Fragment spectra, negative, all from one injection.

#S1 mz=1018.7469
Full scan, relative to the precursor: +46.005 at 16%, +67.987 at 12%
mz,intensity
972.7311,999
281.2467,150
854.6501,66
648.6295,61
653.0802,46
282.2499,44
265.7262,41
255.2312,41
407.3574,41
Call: Likely the lipid PC 50:6 (C58H104NO8P, [M+HCOO]-). Retention 9.6 min. CE 35.
Assigned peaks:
  972.7311 = C58H103NO8P- loss of CH2O2
  648.6295 = C42H82NO3-
  281.2467 = C18H33O2-
  255.2312 = C16H31O2-

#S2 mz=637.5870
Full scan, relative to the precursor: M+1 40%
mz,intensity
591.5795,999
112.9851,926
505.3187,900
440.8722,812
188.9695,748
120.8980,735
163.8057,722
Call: Composition C39H77N2O4-; not identified further. This scan alone may not settle the call. Much of the strong signal is not assigned to this ion. Retention 9.6 min. CE 35.

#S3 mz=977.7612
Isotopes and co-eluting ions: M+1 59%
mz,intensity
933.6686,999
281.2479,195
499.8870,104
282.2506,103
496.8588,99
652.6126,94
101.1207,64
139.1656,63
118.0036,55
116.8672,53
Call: Ion formula probably C65H101O6-. This scan alone may not settle the call. Much of the strong signal is not assigned to this ion. Retention 9.6 min. CE 35.

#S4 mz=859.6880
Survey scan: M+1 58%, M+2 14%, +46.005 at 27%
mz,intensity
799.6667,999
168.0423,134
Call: Likely formula C47H95N2O6P ([M+HCOO]-, ion C48H96N2O8P-). Retention 9.6 min. CE 35.
Assigned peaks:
  799.6667 = C46H92N2O6P- loss of C2H4O2
  168.0423 = C4H11NO4P-

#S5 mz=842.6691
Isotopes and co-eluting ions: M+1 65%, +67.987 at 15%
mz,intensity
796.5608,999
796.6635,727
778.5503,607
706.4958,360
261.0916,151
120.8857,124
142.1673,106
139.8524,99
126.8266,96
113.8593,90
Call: Composition C48H92NO10-; not identified further. Much of the strong signal is not assigned to this ion. Retention 9.6 min. CE 35.

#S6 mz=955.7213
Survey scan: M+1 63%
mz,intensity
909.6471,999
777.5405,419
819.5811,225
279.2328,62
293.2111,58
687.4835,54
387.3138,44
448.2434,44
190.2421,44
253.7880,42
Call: Ion formula probably C56H100NaO10-. This ion alone may not settle the call. Much of the strong signal is not assigned to this ion. Retention 9.6 min. CE 35.

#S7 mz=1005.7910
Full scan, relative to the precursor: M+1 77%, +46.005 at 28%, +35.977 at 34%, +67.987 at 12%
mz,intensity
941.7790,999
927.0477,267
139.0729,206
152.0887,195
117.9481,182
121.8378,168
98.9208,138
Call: Ion formula probably C67H105O6-. This scan alone may not settle the call. Much of the strong signal is not assigned to this ion. Retention 9.6 min. CE 35.

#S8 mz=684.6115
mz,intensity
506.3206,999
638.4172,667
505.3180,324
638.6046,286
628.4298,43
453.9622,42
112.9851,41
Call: Ion formula probably C41H82NO6-. Much of the strong signal is not assigned to this ion. The spectrum may be mixed. Retention 9.6 min. CE 35.

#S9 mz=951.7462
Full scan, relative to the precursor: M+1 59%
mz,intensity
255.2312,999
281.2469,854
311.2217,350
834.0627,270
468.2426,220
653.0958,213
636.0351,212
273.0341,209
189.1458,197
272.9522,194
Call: Ion formula probably C63H99O6-. Retention 9.7 min. CE 35.
Assigned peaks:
  311.2217 = C18H31O4-
  281.2469 = C18H33O2-
  255.2312 = C16H31O2-

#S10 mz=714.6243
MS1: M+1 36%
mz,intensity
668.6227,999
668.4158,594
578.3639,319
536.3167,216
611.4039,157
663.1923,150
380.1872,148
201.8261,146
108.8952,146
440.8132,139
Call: A weak lead: Cer 41:0;O4, C41H83NO5, [M+HCOO]-. Much of the strong signal is not assigned to this ion. Retention 9.7 min. CE 35.

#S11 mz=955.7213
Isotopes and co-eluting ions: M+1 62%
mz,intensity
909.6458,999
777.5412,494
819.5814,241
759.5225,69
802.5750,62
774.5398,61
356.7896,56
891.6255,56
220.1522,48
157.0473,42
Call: Ion formula probably C56H100NaO10-. This ion alone may not settle the call. Much of the strong signal is not assigned to this ion. Retention 9.7 min. CE 35.

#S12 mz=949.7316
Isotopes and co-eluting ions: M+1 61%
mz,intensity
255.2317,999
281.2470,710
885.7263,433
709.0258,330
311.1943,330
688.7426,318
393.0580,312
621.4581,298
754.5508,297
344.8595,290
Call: Ion formula probably C56H101O11-. Retention 9.7 min. CE 35.
Assigned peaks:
  621.4581 = C33H65O10-
  281.2470 = C18H33O2-
  255.2317 = C16H31O2-

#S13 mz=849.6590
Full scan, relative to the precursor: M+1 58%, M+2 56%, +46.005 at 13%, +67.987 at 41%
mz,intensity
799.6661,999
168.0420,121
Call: A weak lead: SM 42:1;O2, C47H95N2O6P, [M+Cl]-. Retention 9.7 min. CE 35.

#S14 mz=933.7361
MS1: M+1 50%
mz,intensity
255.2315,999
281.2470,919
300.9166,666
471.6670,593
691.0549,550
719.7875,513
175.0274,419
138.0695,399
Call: Ion formula probably C56H101O10-. This scan alone may not settle the call. Much of the strong signal is not assigned to this ion. Retention 9.7 min. CE 35.

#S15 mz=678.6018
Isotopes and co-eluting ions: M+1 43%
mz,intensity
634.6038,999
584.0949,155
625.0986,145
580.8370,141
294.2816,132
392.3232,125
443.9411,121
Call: Composition C42H80NO5-; not identified further. This scan alone may not settle the call. Retention 9.7 min. CE 35.

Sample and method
Sample origin: Homo sapiens
MS platform: Obitrap ID-X Tribrid
Study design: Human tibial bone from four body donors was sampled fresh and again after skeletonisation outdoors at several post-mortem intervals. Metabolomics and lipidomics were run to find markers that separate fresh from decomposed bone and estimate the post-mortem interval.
Clinical group: deceased body donor
Time: 2-10 days (fresh, pre-placement)
Decomposition stage: Fresh
Material: tibial bone
Method: HILIC, negative ESI, metabolomics
Dataset: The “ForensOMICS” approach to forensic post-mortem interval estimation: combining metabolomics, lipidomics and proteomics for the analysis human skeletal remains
